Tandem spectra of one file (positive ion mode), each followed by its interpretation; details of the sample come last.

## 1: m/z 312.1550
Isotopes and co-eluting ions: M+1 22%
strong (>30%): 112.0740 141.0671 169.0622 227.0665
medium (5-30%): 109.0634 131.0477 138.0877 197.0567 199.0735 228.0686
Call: Best ion formula, uncertain: C19H22NO3+. This scan alone may not settle the call. Some main peaks are unassigned, so the spectrum may be mixed. Observed at 8.3 min. Collision energy 23.

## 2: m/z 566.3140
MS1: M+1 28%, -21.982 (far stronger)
strong (>30%): 104.1055 [C5H14NO+] 146.9792
medium (5-30%): 105.1081 166.0635 [C12H8N+] 184.0707 361.2659 507.2420 [C25H41NaO7P+ loss of C3H9N]
weak (<5%): 131.0825 133.0974 147.1111
Call: A weak lead: LPC 20:4, C28H50NO7P, [M+Na]+. Observed at 8.6 min. Collision energy 43.

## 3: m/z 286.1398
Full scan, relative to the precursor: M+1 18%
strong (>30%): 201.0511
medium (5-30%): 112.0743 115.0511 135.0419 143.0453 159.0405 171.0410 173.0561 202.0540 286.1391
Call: Ion formula C17H20NO3+; adduct and structure open. This scan alone may not settle the call. Some main peaks are unassigned, so the spectrum may be mixed. Observed at 8.6 min. Collision energy 20.

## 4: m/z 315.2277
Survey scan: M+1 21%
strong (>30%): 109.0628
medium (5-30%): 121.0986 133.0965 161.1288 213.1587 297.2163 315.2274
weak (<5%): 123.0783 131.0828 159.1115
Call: Best ion formula, uncertain: C21H31O2+. May be an in-source fragment. Some main peaks are unassigned, so the spectrum may be mixed. Observed at 8.6 min. Collision energy 23.

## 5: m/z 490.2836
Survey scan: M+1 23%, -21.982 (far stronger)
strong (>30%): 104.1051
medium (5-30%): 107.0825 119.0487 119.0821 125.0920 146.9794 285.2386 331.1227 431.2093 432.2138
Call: Best ion formula, uncertain: C22H46NNaO7P+. This scan alone may not settle the call. Some main peaks are unassigned, so the spectrum may be mixed. Observed at 8.3 min. Collision energy 37.

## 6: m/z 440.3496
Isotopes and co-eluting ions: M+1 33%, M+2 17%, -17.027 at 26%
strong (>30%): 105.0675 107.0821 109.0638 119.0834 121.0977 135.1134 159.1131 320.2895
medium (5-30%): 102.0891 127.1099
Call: Best ion formula, uncertain: C29H46NO2+. Another ion of the same compound would help confirm this. Some main peaks are unassigned, so the spectrum may be mixed. Observed at 8.2 min. Collision energy 33.

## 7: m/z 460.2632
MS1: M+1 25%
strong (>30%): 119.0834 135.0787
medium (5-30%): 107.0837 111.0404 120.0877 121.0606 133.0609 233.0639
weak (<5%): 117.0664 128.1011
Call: Best ion formula, uncertain: C26H38NO6+. This scan alone may not settle the call. Some main peaks are unassigned, so the spectrum may be mixed. Observed at 8.4 min. Collision energy 34.

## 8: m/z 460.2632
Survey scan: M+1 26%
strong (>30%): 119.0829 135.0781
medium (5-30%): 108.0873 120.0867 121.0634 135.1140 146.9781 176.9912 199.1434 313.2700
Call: Best ion formula, uncertain: C26H38NO6+. This scan alone may not settle the call. Some main peaks are unassigned, so the spectrum may be mixed. Observed at 8.6 min. Collision energy 34.

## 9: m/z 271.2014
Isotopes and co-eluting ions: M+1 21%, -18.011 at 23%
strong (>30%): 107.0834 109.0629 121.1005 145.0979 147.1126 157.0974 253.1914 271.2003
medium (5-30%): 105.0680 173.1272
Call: Neutral losses: H2O to 253.1914. Small ions: 121.1005 C9H13+. Observed at 8.3 min. Collision energy 19.

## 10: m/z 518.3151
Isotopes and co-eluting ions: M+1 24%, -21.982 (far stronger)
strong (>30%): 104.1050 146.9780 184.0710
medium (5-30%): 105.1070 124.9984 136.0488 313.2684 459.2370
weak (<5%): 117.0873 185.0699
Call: Ion formula C24H50NNaO7P+; adduct and structure open. Another ion of the same compound would help confirm this. Observed at 8.6 min. Collision energy 39.

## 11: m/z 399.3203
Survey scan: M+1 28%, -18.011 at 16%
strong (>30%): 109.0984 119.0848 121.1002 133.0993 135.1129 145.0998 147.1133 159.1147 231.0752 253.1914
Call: Small ions: 159.1147 C12H15+, 145.0998 C11H13+, 133.0993 C10H13+, 121.1002 C9H13+, 119.0848 C9H11+. Observed at 8.2 min. Collision energy 29.

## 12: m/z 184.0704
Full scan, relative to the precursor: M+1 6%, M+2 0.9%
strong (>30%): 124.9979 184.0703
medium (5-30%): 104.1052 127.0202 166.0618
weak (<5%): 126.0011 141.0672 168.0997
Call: Neutral losses: C3H9N to 124.9979. Tentative formulas, best first: C7H10N3O3+ (score 0.74, explains 37%). Top candidate: [M+H]+ of C7H9N3O3. Observed at 8.6 min. Collision energy 12.

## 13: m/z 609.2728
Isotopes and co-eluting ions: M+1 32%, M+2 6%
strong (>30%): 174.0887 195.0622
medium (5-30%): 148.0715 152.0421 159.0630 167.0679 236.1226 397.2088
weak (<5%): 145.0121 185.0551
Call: Ion formula C33H41N2O9+; adduct and structure open. Observed at 8.4 min. Collision energy 46.

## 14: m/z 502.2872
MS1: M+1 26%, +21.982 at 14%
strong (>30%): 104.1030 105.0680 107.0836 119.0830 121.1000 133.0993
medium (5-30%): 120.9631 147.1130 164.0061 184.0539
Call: Small ions: 133.0993 C10H13+, 121.1000 C9H13+. Observed at 8.4 min. Collision energy 38.

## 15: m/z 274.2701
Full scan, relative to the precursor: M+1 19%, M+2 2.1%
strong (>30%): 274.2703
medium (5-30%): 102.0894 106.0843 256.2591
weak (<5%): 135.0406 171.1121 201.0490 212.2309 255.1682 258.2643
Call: Neutral losses: H2O to 256.2591. Observed at 8.3 min. Collision energy 19.

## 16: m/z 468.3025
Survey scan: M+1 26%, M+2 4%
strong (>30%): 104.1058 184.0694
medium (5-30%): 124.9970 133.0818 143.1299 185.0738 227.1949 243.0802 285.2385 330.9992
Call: Ion formula C22H47NO7P+; adduct and structure open. This scan alone may not settle the call. Observed at 8.7 min. Collision energy 35.

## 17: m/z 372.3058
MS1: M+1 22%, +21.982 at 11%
strong (>30%): 109.0630 [C7H9O+] 268.2586
medium (5-30%): 109.0987 123.0795 [C8H11O+] 123.1137 143.0831 171.1136 239.1750 315.2271 372.3053 [precursor]
Call: Best ion formula, uncertain: C21H42NO4+. This scan alone may not settle the call. Observed at 8.2 min. Collision energy 27.

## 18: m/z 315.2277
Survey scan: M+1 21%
strong (>30%): 109.0634 [C7H9O+]
medium (5-30%): 110.0665 119.0820 121.0987 123.0767 315.2264 [precursor]
weak (<5%): 107.0835 173.1297 279.2035 297.2151
Call: Tentatively progesterone, CC(=O)C1CCC2C3CCC4=CC(=O)CCC4(C)C3CCC12C or a related isomer (C21H30O2, [M+H]+). This scan alone may not settle the call. Observed at 8.4 min. Collision energy 23.
Possible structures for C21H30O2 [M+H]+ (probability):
- progesterone, CC(=O)C1CCC2C3CCC4=CC(=O)CCC4(C)C3CCC12C: 0.47
- CC(=O)C1CCC2C1CCC1(C)C2CCC2=CC(=O)CCC21C: 0.14
- C=C1CCC(O)CC1=CC=C1CCCC2(C)C(C(C)=O)CCC12: 0.09
- CC(C)C12CCC3C(CCC4=CC(=O)CCC43C)C1CCC2=O: 0.05
- CC(=O)C1CCC2C3CCC4=CCC(=O)CC4(C)C3CCC12C: 0.03
- none of these: 0.22

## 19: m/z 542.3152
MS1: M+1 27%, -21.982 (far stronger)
strong (>30%): 104.1058 [C5H14NO+] 146.9783 184.0694
medium (5-30%): 123.0801 [C8H11O+] 124.9977 153.1232 [C8H18NaO+] 166.0598 337.2654 483.2371
weak (<5%): 114.0912
Call: Probably LPC 18:2, C26H50NO7P, as [M+Na]+. Observed at 8.6 min. Collision energy 41.

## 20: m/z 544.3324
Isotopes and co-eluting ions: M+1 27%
strong (>30%): 104.1056 [C5H14NO+] 184.0713 [C5H15NO4P+]
medium (5-30%): 124.9984 [C2H6O4P+] 146.9804 166.0594
weak (<5%): 185.0725
Call: Probably LPC 20:4, C28H50NO7P, as [M+H]+. Observed at 8.6 min. Collision energy 41.

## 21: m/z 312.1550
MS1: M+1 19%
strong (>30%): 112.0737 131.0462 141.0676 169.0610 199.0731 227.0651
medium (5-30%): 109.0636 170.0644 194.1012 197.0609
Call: Best ion formula, uncertain: C19H22NO3+. This scan alone may not settle the call. Some main peaks are unassigned, so the spectrum may be mixed. Observed at 8.5 min. Collision energy 23.

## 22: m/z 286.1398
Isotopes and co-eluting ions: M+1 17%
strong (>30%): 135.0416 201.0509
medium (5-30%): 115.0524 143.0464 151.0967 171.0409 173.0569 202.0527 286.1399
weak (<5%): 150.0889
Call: Ion formula C17H20NO3+; adduct and structure open. This scan alone may not settle the call. Some main peaks are unassigned, so the spectrum may be mixed. Observed at 8.3 min. Collision energy 20.

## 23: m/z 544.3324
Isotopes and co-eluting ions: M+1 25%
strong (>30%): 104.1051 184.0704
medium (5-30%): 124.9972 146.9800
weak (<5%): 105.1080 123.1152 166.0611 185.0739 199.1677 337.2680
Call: Best ion formula, uncertain: C28H51NO7P+. This scan alone may not settle the call. Observed at 8.3 min. Collision energy 41.

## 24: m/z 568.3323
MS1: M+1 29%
strong (>30%): 104.1052 [C5H14NO+] 184.0710 [C5H15NO4P+]
medium (5-30%): 124.9985 [C2H6O4P+] 146.9796
weak (<5%): 120.0875 129.0494 131.0830 166.0598
Call: C30H51NO7P+; most likely C30H50NO7P as [M+H]+. No structure assigned. Observed at 8.6 min. Collision energy 43.

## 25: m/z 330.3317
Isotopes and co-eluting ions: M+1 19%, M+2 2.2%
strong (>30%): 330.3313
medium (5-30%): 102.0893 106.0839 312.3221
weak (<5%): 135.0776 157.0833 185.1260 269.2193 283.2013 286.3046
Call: Neutral losses: H2O to 312.3221. Observed at 8.6 min. Collision energy 24.

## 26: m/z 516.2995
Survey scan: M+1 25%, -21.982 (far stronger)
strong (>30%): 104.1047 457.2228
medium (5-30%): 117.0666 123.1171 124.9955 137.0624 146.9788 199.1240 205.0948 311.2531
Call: Best ion formula, uncertain: C24H48NNaO7P+. This scan alone may not settle the call. Some main peaks are unassigned, so the spectrum may be mixed. Observed at 8.3 min. Collision energy 39.

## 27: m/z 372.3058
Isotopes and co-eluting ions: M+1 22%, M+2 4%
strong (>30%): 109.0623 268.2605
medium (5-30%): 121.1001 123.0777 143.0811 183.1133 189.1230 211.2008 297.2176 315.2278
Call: Best ion formula, uncertain: C21H42NO4+. This scan alone may not settle the call. Some main peaks are unassigned, so the spectrum may be mixed. Observed at 8.4 min. Collision energy 27.

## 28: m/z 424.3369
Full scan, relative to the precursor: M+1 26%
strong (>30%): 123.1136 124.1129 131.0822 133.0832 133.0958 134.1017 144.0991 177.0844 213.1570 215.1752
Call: Best ion formula, uncertain: C25H46NO4+. This scan alone may not settle the call. Some main peaks are unassigned, so the spectrum may be mixed. Observed at 8.6 min. Collision energy 31.

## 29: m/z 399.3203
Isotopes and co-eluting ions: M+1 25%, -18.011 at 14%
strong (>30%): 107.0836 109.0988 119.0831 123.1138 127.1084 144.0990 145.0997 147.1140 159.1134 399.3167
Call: Best ion formula, uncertain: C27H43O2+. This scan alone may not settle the call. Some main peaks are unassigned, so the spectrum may be mixed. Observed at 8.4 min. Collision energy 29.

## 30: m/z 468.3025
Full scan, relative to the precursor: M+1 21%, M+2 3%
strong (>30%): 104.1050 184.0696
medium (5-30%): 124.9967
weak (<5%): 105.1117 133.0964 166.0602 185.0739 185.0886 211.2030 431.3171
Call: Ion formula C22H47NO7P+; adduct and structure open. This scan alone may not settle the call. Observed at 8.5 min. Collision energy 35.

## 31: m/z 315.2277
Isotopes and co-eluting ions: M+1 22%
strong (>30%): 109.0634 [C7H9O+]
medium (5-30%): 110.0660 123.0778 297.2153 315.2271 [precursor]
weak (<5%): 133.0969 135.1129 145.0993 173.1283 213.1560
Call: Tentatively progesterone, CC(=O)C1CCC2C3CCC4=CC(=O)CCC4(C)C3CCC12C or a related isomer (C21H30O2, [M+H]+). This scan alone may not settle the call. Observed at 8.3 min. Collision energy 23.
Possible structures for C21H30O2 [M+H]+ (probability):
- progesterone, CC(=O)C1CCC2C3CCC4=CC(=O)CCC4(C)C3CCC12C: 0.47
- CC(=O)C1CCC2C1CCC1(C)C2CCC2=CC(=O)CCC21C: 0.14
- C=C1CCC(O)CC1=CC=C1CCCC2(C)C(C(C)=O)CCC12: 0.09
- CC(C)C12CCC3C(CCC4=CC(=O)CCC43C)C1CCC2=O: 0.05
- CC(=O)C1CCC2C3CCC4=CCC(=O)CC4(C)C3CCC12C: 0.03
- none of these: 0.22

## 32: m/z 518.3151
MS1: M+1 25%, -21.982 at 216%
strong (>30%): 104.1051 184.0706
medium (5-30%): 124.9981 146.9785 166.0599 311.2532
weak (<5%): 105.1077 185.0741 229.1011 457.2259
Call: Best ion formula, uncertain: C24H50NNaO7P+. Another ion of the same compound would help confirm this. Observed at 8.4 min. Collision energy 39.

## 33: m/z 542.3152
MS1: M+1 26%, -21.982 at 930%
strong (>30%): 104.1056 [C5H14NO+] 146.9797 [C2H5NaO4P+] 184.0707
medium (5-30%): 105.0676 109.0998 [C8H13+] 124.9970 199.1627 337.2678 [C19H38NaO3+] 483.2350
weak (<5%): 121.0991
Call: Probably LPC 18:2, C26H50NO7P, as [M+Na]+. Observed at 8.4 min. Collision energy 41.

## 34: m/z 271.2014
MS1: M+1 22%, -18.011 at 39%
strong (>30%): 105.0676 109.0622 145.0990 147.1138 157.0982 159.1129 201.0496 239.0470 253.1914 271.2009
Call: Neutral losses: H2O to 253.1914. Observed at 8.5 min. Collision energy 19.

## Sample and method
Organism: Homo sapiens
Mass spectrometer: Agilent 6550 QTOF
This injection: material: follicular fluid; method: RPLC positive mode; clinical group: unexplained infertility; fertility status: UI; sample source: Follicular fluid
Study: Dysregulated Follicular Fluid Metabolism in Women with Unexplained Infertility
